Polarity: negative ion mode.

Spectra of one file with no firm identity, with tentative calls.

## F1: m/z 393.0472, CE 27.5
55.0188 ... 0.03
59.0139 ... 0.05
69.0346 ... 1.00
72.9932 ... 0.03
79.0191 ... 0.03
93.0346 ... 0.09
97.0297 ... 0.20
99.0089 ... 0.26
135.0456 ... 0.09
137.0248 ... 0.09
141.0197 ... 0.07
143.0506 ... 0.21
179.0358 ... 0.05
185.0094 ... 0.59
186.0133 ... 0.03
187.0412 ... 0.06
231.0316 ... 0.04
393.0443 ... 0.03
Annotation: Fragments with one fitting formula: 141.0197 C6H5O4-, 99.0089 C4H3O3-, 97.0297 C5H5O2-, 93.0346 C6H5O-, 69.0346 C4H5O-, 59.0139 C2H3O2-. No formula scored well. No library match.

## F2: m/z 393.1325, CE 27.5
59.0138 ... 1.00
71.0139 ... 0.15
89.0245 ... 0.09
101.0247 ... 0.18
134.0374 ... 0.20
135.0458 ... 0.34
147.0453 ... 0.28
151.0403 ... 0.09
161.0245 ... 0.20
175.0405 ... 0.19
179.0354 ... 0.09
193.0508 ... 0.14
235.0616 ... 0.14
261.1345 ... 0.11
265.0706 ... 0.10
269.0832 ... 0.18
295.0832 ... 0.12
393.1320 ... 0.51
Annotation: Fragments with one fitting formula: 101.0247 C4H5O3-, 89.0245 C3H5O3-, 71.0139 C3H3O2-, 59.0138 C2H3O2-. No formula scored well. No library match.

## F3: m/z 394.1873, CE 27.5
61.9884 ... 1.00
65.9456 ... 0.03
71.0301 ... 0.04
136.9549 ... 0.03
161.0246 ... 0.05 <C9H5O3->
Annotation: Ion formula probably C20H28NO7-. Confidence 0.71.

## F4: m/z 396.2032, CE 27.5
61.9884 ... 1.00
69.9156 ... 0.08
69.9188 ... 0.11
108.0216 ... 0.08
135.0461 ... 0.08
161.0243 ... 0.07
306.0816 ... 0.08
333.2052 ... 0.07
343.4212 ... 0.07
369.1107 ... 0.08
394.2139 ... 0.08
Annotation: Candidate ion formulas, none certain: C20H30NO7- (score 0.31, explains 40%). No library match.

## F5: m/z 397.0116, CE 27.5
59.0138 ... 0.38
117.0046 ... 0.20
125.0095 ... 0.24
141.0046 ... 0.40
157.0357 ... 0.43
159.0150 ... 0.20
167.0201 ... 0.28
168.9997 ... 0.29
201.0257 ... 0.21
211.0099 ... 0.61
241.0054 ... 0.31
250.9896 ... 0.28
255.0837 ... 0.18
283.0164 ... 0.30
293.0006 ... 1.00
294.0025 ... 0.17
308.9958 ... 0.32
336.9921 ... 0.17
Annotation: Precursor loses C2H4O2 to 336.9921. Fragments with one fitting formula: 59.0138 C2H3O2-. No formula scored well. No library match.

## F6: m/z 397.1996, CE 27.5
201.0925 ... 0.02
285.1863 ... 0.59 <C19H25O2->
286.1900 ... 0.07
315.1966 ... 1.00 <C20H27O3- loss of C2HF3>
316.2000 ... 0.12
Annotation: Ion formula probably C22H28F3O3-. Confidence 0.66.

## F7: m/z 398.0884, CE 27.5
59.0138 ... 0.03
71.0140 ... 0.02
72.9932 ... 0.08 <C2HO3->
101.0244 ... 0.02
117.0349 ... 0.02
133.0298 ... 0.26 <C8H5O2->
135.0454 ... 0.06 <C8H7O2->
144.0455 ... 0.04
147.0328 ... 0.03
160.0404 ... 0.02
161.0246 ... 1.00 <C9H5O3->
162.0281 ... 0.06
174.0555 ... 0.02
179.0355 ... 0.02
218.0461 ... 0.12 <C11H8NO4->
236.0566 ... 0.24 <C11H10NO5->
Annotation: Ion formula probably C20H16NO8-. Confidence 0.85.

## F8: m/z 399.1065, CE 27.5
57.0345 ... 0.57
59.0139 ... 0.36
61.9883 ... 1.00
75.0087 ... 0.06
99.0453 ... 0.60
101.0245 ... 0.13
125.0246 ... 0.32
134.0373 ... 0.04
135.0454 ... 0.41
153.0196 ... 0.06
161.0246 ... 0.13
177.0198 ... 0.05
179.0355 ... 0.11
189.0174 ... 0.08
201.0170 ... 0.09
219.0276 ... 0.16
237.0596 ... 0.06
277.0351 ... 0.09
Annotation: Fragments with one fitting formula: 125.0246 C6H5O3-, 101.0245 C4H5O3-, 99.0453 C5H7O2-, 75.0087 C2H3O3-, 59.0139 C2H3O2-, 57.0345 C3H5O-. No formula scored well. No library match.

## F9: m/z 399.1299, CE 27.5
101.0610 ... 0.03
108.0219 ... 1.00 <C6H4O2-•>
109.0300 ... 0.22 <C6H5O2->
152.0117 ... 0.55 <C7H4O4-•>
153.0197 ... 0.16 <C7H5O4->
399.1300 ... 0.56 <precursor>
Annotation: [M-H]- of C18H24O10; a weak lead is CC(C)CC(=O)OCC1OC(Oc2cc(C(=O)O)ccc2O)C(O)C(O)C1O or something close to it. Confidence 0.51.
Possible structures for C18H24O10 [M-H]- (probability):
- CC(C)CC(=O)OCC1OC(Oc2cc(C(=O)O)ccc2O)C(O)C(O)C1O (0.21)
- not listed (0.79)

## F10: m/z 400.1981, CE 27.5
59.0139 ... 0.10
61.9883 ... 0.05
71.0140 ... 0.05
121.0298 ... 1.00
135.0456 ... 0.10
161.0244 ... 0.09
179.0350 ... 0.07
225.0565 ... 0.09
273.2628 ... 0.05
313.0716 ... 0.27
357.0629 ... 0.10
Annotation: Candidate ion formulas, none certain: C19H30NO8- (score 0.70, explains 66%). Under C19H30NO8-: main product ions: 179.0350 C9H7O4-, 161.0244 C9H5O3-, 135.0456 C8H7O2-, 121.0298 C7H5O2-, 71.0140 C3H3O2-, 59.0139 C2H3O2-. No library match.

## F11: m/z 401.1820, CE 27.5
59.0137 ... 0.16 <C2H3O2->
71.0138 ... 0.10 <C3H3O2->
72.9930 ... 0.07 <C2HO3->
85.0296 ... 0.05 <C4H5O2->
101.0244 ... 0.06 <C4H5O3->
109.0294 ... 0.07 <C6H5O2->
121.0297 ... 0.04 <C7H5O2->
133.0297 ... 0.07 <C8H5O2->
135.0453 ... 0.32 <C8H7O2->
135.1182 ... 0.04
136.0484 ... 0.11
137.0977 ... 0.05 <C9H13O->
161.0247 ... 0.15 <C9H5O3->
161.0453 ... 0.11 <C6H9O5->
179.0349 ... 0.12 <C9H7O4->
179.1080 ... 1.00 <C11H15O2->
180.1118 ... 0.08
197.0468 ... 0.05 <C9H9O5->
Annotation: [M+CH3COO]- of C17H26O7; a weak lead is 11-Dehydroxygrevilloside B, CCCCCc1cc(O)cc(OC2OC(CO)C(O)C(O)C2O)c1 or something close to it. Confidence 0.51.
Possible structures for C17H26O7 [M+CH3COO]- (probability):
- 11-Dehydroxygrevilloside B, CCCCCc1cc(O)cc(OC2OC(CO)C(O)C(O)C2O)c1 (0.33)
- not listed (0.67)

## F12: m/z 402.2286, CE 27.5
59.0135 ... 0.08 <C2H3O2->
61.9885 ... 0.19
84.0093 ... 0.25 <C3H2NO2->
116.9288 ... 0.11
148.8143 ... 0.08
179.1080 ... 0.18 <C11H15O2->
289.0922 ... 0.07
317.2129 ... 1.00 <C20H29O3- loss of C3H3NO2>
318.2162 ... 0.21
320.2207 ... 0.07
392.3400 ... 0.08
Annotation: Ion formula probably C23H32NO5-. Confidence 0.84.

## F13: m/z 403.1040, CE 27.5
72.9931 ... 0.07 <C2HO3->
123.0455 ... 0.11 <C7H7O2->
132.0217 ... 0.10
133.0299 ... 0.07 <C8H5O2->
134.0376 ... 0.14 <C8H6O2-•>
135.0454 ... 0.10 <C8H7O2->
137.0246 ... 0.20 <C7H5O3->
150.0324 ... 1.00 <C8H6O3-•>
151.0405 ... 0.24 <C8H7O3->
160.0168 ... 0.41
165.0559 ... 0.41 <C9H9O3->
175.0402 ... 0.60 <C10H7O3->
193.0508 ... 0.19 <C10H9O4->
195.0300 ... 0.28 <C9H7O5->
209.0458 ... 0.22 <C10H9O5->
212.0330 ... 0.07
227.0562 ... 0.16 <C10H11O6->
242.0825 ... 0.28
Annotation: Ion C20H19O9-, likely [M-H]- of C20H20O9; structure open. Confidence 0.72.

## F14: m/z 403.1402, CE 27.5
59.0139 ... 1.00 <C2H3O2->
71.0138 ... 0.02
109.0298 ... 0.02
113.0244 ... 0.02
135.0452 ... 0.08 <C8H7O2->
161.0248 ... 0.04
199.0400 ... 0.06 <C12H7O3->
Annotation: Ion formula probably C21H23O8-. Confidence 0.53.

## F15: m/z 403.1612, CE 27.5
59.0139 ... 1.00 <C2H3O2->
61.9884 ... 0.03
71.0138 ... 0.06 <C3H3O2->
73.0297 ... 0.02
89.0246 ... 0.02
101.0245 ... 0.02
109.0300 ... 0.03
121.0298 ... 0.02
160.8419 ... 0.02
161.0458 ... 0.04 <C6H9O5->
166.0636 ... 0.13 <C9H10O3-•>
181.0874 ... 0.14 <C10H13O3->
Annotation: [M+CH3COO]- of C16H24O8; a weak lead is Dihydroconiferin, COc1cc(CCCO)ccc1OC1OC(CO)C(O)C(O)C1O or something close to it. Confidence 0.61.
Possible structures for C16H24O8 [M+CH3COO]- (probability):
- Dihydroconiferin, COc1cc(CCCO)ccc1OC1OC(CO)C(O)C(O)C1O (0.36)
- COc1ccc(C(O)C(C)OC2OC(CO)C(O)C(O)C2O)cc1 (0.03)
- not listed (0.61)
